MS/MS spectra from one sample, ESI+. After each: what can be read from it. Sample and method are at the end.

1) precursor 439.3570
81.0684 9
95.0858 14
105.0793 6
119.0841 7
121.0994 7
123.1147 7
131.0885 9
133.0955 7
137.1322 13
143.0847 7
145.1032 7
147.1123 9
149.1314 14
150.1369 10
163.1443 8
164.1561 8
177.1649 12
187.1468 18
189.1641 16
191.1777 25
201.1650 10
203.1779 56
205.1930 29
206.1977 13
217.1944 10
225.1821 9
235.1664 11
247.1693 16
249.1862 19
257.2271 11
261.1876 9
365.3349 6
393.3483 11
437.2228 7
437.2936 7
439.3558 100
Ion formula C30H47O2+; adduct and structure open. Retention time: 4.8 min.

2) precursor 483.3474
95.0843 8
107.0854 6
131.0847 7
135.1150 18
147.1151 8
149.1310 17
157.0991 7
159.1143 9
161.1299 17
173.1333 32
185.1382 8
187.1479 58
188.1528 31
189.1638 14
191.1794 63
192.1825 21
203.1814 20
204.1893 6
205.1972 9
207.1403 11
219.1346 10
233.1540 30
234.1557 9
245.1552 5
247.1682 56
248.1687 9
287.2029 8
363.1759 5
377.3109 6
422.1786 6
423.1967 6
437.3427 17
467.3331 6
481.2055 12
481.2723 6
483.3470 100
Neutral losses: CH2O2 to 437.3427. By mass alone: 131.0847 C10H11+, 107.0854 C8H11+. Retention time: 4.8 min.

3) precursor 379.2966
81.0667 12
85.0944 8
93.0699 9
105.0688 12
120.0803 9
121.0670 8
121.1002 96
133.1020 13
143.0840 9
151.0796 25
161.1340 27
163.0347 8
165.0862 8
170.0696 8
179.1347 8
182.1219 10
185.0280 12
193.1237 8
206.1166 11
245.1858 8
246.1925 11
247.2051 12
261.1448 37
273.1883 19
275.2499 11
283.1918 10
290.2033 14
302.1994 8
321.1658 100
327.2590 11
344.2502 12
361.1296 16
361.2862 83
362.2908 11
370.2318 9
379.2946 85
Tentative composition C22H39N2O3+. This scan alone may not settle the call. Retention time: 4.6 min.

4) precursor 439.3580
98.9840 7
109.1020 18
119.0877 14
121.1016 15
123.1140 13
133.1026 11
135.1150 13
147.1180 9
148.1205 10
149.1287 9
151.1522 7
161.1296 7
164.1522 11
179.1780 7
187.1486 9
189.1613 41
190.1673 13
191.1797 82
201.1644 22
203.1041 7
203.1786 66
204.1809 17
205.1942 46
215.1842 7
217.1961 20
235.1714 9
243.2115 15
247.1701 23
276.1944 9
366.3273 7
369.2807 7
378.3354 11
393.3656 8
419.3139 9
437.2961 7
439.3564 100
Ion formula C30H47O2+; adduct and structure open. This scan alone may not settle the call. Retention time: 4.8 min.
Annotated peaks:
- 439.3564 precursor
- 247.1701 C16H23O2+
- 243.2115 C18H27+
- 205.1942 C15H25+
- 203.1786 C15H23+
- 201.1644 C15H21+
- 191.1797 C14H23+
- 187.1486 C14H19+
- 179.1780 C13H23+
- 121.1016 C9H13+

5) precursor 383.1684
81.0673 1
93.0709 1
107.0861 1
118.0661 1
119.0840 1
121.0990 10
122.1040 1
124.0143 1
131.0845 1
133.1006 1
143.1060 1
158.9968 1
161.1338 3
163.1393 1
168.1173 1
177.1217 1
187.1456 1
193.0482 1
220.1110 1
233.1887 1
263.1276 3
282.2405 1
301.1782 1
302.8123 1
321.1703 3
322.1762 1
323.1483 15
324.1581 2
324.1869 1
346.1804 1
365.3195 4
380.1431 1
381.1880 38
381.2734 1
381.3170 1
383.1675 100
Likely formula C17H28O8 ([M+Na]+, ion C17H28NaO8+). Retention time: 4.6 min.

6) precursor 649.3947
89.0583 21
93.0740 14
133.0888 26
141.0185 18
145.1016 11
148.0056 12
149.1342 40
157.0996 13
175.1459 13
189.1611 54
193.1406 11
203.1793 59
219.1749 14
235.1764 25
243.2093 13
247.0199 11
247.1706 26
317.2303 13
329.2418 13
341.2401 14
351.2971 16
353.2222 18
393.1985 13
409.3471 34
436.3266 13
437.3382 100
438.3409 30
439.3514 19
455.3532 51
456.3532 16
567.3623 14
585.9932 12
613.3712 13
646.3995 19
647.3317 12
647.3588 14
Tentative composition C36H57O10+. This scan alone may not settle the call. Retention time: 4.8 min.

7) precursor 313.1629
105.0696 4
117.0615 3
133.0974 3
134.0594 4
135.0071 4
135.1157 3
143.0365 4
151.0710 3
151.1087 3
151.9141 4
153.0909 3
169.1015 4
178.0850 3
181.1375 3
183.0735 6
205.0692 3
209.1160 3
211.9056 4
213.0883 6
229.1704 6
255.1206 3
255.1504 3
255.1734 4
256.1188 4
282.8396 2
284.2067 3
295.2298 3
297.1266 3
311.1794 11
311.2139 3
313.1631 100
Neutral losses: C6H10O5 to 151.1087. By mass alone: 169.1015 C13H13+, 135.1157 C10H15+, 105.0696 C8H9+. Retention time: 4.8 min.

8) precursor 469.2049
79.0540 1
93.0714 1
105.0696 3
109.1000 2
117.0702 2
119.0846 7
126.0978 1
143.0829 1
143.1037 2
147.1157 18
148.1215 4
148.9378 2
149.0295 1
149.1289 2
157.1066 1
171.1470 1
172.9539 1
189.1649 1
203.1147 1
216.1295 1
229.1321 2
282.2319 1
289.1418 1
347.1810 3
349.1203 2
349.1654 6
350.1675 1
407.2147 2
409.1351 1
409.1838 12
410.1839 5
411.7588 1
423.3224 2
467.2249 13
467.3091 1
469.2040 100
Tentative composition C21H34NaO10+. Retention time: 4.8 min.
Annotated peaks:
- 469.2040 precursor
- 349.1654 C19H25O6+
- 347.1810 C18H28NaO5+
- 289.1418 C15H22NaO4+
- 147.1157 C11H15+
- 119.0846 C9H11+
- 117.0702 C9H9+
- 105.0696 C8H9+
- 79.0540 C6H7+

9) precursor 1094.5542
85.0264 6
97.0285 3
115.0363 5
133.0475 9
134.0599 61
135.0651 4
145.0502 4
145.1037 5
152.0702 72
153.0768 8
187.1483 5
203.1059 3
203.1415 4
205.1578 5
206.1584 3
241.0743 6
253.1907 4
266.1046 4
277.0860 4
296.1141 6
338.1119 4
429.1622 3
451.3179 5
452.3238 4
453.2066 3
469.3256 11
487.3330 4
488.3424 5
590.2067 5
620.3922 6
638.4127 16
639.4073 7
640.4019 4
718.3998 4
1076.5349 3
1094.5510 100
Tentatively avenacin A-1, CNc1ccccc1C(=O)OC1CC2(C)C(O)CC3(C)C4(C)CCC5C(C)(CO)C(OC6OCC(OC7OC(CO)C(O)C(O)C7O)C(O)C6OC6OC(CO)C(O)C(O)C6O)CCC5(C)C4CC4OC43C2CC1(C)C=O or a related isomer (C55H83NO21, [M+H]+). Class: Prenol lipids. Retention time: 4.7 min.
Structure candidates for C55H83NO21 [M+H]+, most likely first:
- avenacin A-1, CNc1ccccc1C(=O)OC1CC2(C)C(O)CC3(C)C4(C)CCC5C(C)(CO)C(OC6OCC(OC7OC(CO)C(O)C(O)C7O)C(O)C6OC6OC(CO)C(O)C(O)C6O)CCC5(C)C4CC4OC43C2CC1(C)C=O (53%)
- CNc1ccccc1C(=O)OC1CC2(C)CCC3(C)C4(C)CCC5C(C)(CO)C(OC6OCC(OC7OC(CO)C(O)C(O)C7O)C(O)C6OC6OC(CO)C(O)C(O)C6O)CCC5(C)C4CC4OC43C2(O)CC1(C)C=O (11%)
- CNc1ccc(C(=O)OC2CC3(C)CCC4(C)C5(C)CCC6C(C)(CO)C(OC7OCC(OC8OC(CO)C(O)C(O)C8O)C(O)C7OC7OC(CO)C(O)C(O)C7O)CCC6(C)C5CC5OC54C3(O)CC2(C)C=O)cc1 (10%)
- not listed (26%)
Annotated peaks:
- 1094.5510 precursor
- 1076.5349 C55H82NO20+ (loss of H2O)
- 718.3998 C35H60NO14+
- 639.4073 C35H59O10+
- 638.4127 C31H60NO12+
- 620.3922 C38H54NO6+
- 487.3330 C37H43+
- 453.2066 C30H29O4+
- 452.3238 C22H46NO8+
- 451.3179 C30H43O3+
- 296.1141 C14H18NO6+
- 277.0860 C18H13O3+
- 205.1578 C14H21O+
- 203.1415 C14H19O+
- 203.1059 C13H15O2+
- 187.1483 C14H19+
- 152.0702 C8H10NO2+
- 145.0502 C6H9O4+
- 134.0599 C8H8NO+
- 97.0285 C5H5O2+

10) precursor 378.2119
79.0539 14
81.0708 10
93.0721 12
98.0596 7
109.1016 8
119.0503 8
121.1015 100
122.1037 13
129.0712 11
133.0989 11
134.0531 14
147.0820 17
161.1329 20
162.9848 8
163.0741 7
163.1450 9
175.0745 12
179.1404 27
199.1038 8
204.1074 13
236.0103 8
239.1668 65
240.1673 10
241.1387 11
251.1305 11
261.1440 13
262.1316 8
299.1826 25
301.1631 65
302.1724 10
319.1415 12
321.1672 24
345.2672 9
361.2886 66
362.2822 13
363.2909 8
Ion formula C17H32NO8+; adduct and structure open. This scan alone may not settle the call. Some main peaks are unassigned, so the spectrum may be mixed. Retention time: 4.6 min.

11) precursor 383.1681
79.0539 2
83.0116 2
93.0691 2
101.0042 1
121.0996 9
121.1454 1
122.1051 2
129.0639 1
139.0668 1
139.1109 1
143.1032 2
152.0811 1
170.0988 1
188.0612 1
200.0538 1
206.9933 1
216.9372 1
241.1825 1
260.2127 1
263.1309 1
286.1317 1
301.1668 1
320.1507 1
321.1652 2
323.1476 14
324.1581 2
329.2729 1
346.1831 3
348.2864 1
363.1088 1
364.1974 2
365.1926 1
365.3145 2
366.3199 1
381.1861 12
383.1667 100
Tentative composition C17H28NaO8+. This scan alone may not settle the call. Retention time: 4.6 min.

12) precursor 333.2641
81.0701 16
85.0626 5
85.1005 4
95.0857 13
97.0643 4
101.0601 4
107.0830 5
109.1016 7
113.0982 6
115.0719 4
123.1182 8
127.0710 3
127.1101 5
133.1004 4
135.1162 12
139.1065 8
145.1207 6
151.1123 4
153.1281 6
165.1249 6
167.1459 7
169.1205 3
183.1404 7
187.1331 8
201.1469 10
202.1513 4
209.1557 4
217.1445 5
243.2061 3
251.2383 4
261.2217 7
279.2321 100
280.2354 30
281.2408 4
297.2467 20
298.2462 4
Likely formula C18H36O5 ([M+H]+, ion C18H37O5+). This scan alone may not settle the call. Retention time: 4.7 min.
Annotated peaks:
- 279.2321 C18H31O2+ (loss of 3 H2O)
- 261.2217 C18H29O+ (loss of H8O4)
- 187.1331 C10H19O3+
- 153.1281 C10H17O+
- 151.1123 C10H15O+
- 135.1162 C10H15+
- 109.1016 C8H13+
- 97.0643 C6H9O+
- 95.0857 C7H11+
- 81.0701 C6H9+

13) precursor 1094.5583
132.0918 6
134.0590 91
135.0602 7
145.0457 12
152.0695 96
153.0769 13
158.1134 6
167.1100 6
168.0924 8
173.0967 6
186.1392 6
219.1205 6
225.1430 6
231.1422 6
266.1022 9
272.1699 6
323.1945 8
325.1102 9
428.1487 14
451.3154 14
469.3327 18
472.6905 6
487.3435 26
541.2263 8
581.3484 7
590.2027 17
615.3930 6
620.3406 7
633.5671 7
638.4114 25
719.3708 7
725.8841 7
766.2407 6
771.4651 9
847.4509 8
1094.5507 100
Tentative composition C55H84NO21+. Class: Prenol lipids. Retention time: 4.6 min.
Structure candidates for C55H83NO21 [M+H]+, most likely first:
- avenacin A-1, CNc1ccccc1C(=O)OC1CC2(C)C(O)CC3(C)C4(C)CCC5C(C)(CO)C(OC6OCC(OC7OC(CO)C(O)C(O)C7O)C(O)C6OC6OC(CO)C(O)C(O)C6O)CCC5(C)C4CC4OC43C2CC1(C)C=O (45%)
- not listed (55%)
Annotated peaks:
- 1094.5507 precursor
- 771.4651 C44H67O11+
- 766.2407 C31H44NO21+
- 638.4114 C31H60NO12+
- 620.3406 C33H50NO10+
- 615.3930 C29H59O13+
- 428.1487 C26H22NO5+
- 266.1022 C13H16NO5+
- 173.0967 C12H13O+
- 152.0695 C8H10NO2+
- 134.0590 C8H8NO+

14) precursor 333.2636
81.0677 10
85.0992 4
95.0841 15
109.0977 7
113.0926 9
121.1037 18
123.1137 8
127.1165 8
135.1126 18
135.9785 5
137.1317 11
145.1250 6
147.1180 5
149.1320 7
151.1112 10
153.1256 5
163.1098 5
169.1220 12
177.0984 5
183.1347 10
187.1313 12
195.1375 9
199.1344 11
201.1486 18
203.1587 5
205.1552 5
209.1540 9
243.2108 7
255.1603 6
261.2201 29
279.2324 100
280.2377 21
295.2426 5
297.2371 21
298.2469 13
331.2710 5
Likely formula C18H36O5 ([M+H]+, ion C18H37O5+). This scan alone may not settle the call. Retention time: 4.7 min.
Structure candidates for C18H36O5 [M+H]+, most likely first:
- Isophloionolic acid, O=C(O)CCCCCCCC(O)C(O)CCCCCCCCO (17%)
- 9,10,12-trihydroxyoctadecanoic acid, CCCCCCC(O)CC(O)C(O)CCCCCCCC(=O)O (4%)
- 9,10,13-trihydroxystearic acid, CCCCCC(O)CCC(O)C(O)CCCCCCCC(=O)O (3%)
- not listed (76%)
Annotated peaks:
- 279.2324 C18H31O2+ (loss of 3 H2O)
- 261.2201 C18H29O+ (loss of H8O4)
- 243.2108 C18H27+ (loss of H10O5)
- 201.1486 C11H21O3+
- 187.1313 C10H19O3+
- 169.1220 C10H17O2+
- 151.1112 C10H15O+
- 149.1320 C11H17+
- 137.1317 C10H17+

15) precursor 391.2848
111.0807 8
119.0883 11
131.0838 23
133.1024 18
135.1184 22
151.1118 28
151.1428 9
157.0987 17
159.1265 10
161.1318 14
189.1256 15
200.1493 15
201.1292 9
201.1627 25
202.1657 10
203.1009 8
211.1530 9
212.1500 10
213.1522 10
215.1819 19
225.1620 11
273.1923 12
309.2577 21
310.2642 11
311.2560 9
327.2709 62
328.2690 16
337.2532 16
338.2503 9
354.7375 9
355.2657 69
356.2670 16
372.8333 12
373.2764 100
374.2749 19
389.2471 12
Ion formula C24H39O4+; adduct and structure open. Retention time: 4.8 min.

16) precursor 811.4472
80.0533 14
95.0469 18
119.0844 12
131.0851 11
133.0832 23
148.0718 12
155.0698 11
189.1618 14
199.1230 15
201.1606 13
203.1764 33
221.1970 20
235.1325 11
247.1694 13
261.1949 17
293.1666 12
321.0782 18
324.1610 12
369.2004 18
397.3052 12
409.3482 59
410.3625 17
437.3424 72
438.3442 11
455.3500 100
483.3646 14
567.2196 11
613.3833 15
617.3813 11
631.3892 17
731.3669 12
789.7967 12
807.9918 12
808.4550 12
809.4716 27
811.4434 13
Tentative composition C42H67O15+. This scan alone may not settle the call. Retention time: 4.6 min.

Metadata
Species: Homo sapiens
Mass spectrometer: maXis impact HD
Study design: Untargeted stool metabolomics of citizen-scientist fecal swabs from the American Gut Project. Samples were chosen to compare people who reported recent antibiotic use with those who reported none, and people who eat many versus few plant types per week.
Extract: 90% ethanol-water
Method: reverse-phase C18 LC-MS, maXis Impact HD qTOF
Material: stool (fecal swab)
Title: American Gut Phase 1 - Metabolomics
MassIVE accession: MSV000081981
